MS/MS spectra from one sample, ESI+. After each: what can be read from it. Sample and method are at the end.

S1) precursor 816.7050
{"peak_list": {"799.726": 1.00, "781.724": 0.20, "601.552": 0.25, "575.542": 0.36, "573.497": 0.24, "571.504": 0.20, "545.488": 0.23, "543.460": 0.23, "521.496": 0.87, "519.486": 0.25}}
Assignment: Best ion formula, uncertain: C51H94NO6+. Likely class: Glycerolipids. tR 26.2 min.
Annotated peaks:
- 543.460 C32H63O6+
- 575.542 C38H71O3+
- 601.552 C40H73O3+

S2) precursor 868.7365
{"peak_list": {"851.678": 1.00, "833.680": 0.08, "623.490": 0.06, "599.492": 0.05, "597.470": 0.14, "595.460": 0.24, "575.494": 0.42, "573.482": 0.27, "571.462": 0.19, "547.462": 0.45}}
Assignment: The ion is C55H98NO6+. A better scan would help confirm this. tR 26.4 min.

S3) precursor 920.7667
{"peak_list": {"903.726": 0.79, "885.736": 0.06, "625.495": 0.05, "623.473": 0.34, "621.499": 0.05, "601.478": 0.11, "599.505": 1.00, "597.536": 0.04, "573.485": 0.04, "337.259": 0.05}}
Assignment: The ion is C59H102NO6+. A better scan would help confirm this. tR 26.5 min.

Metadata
Instrument: LTQ Velos ETD
Method: LC-MS/MS lipidomics positive mode
Run type: pooled QC
Dataset: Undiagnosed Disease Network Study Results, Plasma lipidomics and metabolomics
